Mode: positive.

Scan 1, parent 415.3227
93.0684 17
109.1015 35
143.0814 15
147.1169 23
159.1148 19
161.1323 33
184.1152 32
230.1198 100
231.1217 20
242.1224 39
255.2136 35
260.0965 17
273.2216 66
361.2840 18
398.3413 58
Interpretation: Tentative composition C27H43O3+. A better scan would help confirm this. Much of the strong signal is not assigned to this ion. Observed at 5.0 min.

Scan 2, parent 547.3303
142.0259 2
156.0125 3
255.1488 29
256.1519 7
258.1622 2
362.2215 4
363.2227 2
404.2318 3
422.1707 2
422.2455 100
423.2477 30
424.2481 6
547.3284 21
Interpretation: Ion C32H43N4O4+, likely [M+H]+ of C32H42N4O4; structure open. Likely class: Tetrapyrroles and derivatives. Confidence 0.80. Observed at 5.1 min.
Peaks:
- 255.1488 C16H19N2O+
- 362.2215 C23H28N3O+
- 422.2455 C30H32NO+
- 547.3284 C32H43N4O4+ (precursor)

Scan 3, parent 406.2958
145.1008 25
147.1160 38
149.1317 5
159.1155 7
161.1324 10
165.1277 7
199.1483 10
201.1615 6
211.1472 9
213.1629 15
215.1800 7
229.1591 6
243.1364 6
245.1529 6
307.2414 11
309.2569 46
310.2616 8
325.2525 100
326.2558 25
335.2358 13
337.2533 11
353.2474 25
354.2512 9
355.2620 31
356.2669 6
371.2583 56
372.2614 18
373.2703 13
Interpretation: Ion C24H40NO4+, likely [M+NH4]+ of C24H36O4; structure open. Likely class: Steroids and steroid derivatives. Confidence 0.87. Observed at 5.6 min.
Candidates, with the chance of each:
- 3,12-Diketocholanic acid, CC(CCC(=O)O)C1CCC2C3CCC4CC(=O)CCC4(C)C3CC(=O)C12C as [M+NH4]+ 0.49
- CC(CCC(N)=O)C1CCC2C3C(O)CC4CC(O)CCC4(C)C3CC(=O)C12C as [M+H]+ 0.04
- 7,12-Dioxo-5beta-cholan-24-oic acid, CC(CCC(=O)O)C1CCC2C3C(=O)CC4CCCCC4(C)C3CC(=O)C12C as [M+NH4]+ 0.03
- not listed 0.44
Peaks:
- 145.1008 C11H13+
- 147.1160 C11H15+
- 149.1317 C11H17+
- 159.1155 C12H15+
- 161.1324 C12H17+
- 165.1277 C11H17O+
- 199.1483 C15H19+
- 211.1472 C16H19+
- 213.1629 C16H21+
- 229.1591 C16H21O+
- 245.1529 C16H21O2+
- 307.2414 C23H31+ loss of CH9NO4
- 309.2569 C23H33+ loss of CH7NO4
- 325.2525 C23H33O+ loss of CH7NO3
- 335.2358 C24H31O+ loss of H9NO3
- 353.2474 C24H33O2+ loss of 2 H2O + NH3
- 371.2583 C24H35O3+ loss of H2O + NH3

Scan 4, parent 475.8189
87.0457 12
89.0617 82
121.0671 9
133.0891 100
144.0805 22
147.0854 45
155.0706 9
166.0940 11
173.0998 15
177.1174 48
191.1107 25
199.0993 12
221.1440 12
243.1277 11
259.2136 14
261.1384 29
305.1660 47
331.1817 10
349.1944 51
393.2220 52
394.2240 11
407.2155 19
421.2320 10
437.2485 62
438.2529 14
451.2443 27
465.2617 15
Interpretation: Fragments with one fitting formula: 155.0706 C8H11O3+, 144.0805 C10H10N+. No formula scored well. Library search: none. Observed at 6.1 min.

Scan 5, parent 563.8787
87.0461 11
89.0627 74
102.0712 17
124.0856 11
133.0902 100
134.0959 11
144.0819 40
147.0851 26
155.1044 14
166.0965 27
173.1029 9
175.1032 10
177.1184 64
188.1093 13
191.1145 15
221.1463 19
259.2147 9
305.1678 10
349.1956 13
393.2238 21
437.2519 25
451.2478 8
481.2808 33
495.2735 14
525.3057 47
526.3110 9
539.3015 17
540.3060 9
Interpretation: Fragments with one fitting formula: 173.1029 C6H13N4O2+, 166.0965 C8H12N3O+. No formula scored well. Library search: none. Observed at 6.2 min.

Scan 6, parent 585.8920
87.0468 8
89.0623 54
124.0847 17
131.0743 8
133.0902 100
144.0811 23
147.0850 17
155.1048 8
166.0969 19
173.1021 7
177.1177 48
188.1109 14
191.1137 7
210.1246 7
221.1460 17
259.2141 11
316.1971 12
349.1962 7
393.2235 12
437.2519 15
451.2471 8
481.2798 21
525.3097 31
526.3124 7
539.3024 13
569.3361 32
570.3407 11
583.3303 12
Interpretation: Fragments with one fitting formula: 173.1021 C6H13N4O2+, 166.0969 C8H12N3O+, 144.0811 C10H10N+. No formula scored well. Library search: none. Observed at 6.2 min.

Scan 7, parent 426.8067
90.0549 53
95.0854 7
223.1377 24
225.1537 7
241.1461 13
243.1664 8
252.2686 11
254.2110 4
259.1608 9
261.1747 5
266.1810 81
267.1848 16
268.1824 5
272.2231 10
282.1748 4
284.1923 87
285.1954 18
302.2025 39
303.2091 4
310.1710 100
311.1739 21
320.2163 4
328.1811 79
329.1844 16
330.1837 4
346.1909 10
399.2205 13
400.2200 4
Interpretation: Fragments with one fitting formula: 95.0854 C7H11+, 90.0549 C3H8NO2+. No formula scored well. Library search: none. Observed at 6.3 min.

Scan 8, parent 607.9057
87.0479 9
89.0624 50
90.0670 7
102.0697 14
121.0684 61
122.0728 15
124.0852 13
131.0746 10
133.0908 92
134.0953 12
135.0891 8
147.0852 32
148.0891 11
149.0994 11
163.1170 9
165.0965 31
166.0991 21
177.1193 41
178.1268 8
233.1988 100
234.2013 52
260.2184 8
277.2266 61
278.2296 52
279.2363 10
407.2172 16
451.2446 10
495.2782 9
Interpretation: No formula scored well. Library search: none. Observed at 6.5 min.

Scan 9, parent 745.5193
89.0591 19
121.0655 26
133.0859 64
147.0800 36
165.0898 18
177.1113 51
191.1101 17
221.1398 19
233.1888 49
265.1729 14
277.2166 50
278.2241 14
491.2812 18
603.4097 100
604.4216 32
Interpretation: Fragments with one fitting formula: 133.0859 C6H13O3+, 89.0591 C4H9O2+. No formula scored well. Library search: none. Observed at 7.3 min.

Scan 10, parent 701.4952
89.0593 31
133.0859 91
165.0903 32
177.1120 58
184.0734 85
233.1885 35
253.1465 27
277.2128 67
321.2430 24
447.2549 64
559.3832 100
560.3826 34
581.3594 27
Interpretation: Fragments with one fitting formula: 133.0859 C6H13O3+, 89.0593 C4H9O2+. No formula scored well. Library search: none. Observed at 7.4 min.

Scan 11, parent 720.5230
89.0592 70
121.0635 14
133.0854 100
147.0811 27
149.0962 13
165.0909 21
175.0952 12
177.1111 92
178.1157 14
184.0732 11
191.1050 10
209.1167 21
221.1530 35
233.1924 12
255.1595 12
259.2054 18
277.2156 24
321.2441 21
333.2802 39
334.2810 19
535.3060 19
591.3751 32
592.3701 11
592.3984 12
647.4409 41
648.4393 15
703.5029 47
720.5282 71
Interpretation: Fragments with one fitting formula: 149.0962 C10H13O+, 133.0854 C6H13O3+, 89.0592 C4H9O2+. No formula scored well. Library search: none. Observed at 7.7 min.

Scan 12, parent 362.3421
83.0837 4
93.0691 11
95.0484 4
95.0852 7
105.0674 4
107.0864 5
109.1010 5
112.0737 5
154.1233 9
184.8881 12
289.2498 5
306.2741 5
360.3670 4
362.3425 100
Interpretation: Tentative composition C24H44NO+. A better scan would help confirm this. Observed at 8.9 min.

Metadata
Sample origin: Homo sapiens
Acquired on: maXis
Preparation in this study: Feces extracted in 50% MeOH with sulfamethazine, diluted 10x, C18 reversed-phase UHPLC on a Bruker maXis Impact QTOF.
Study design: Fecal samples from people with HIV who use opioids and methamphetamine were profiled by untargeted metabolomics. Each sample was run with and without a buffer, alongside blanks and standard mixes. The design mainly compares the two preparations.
Extract: 50% methanol
Method: C18 RP-UHPLC, Bruker maXis Impact
Material: feces
Treatment: no buffer
Clinical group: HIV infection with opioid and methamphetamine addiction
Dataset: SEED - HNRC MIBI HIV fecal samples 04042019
Tags: CMI, SEED, HIV, fecal, Human
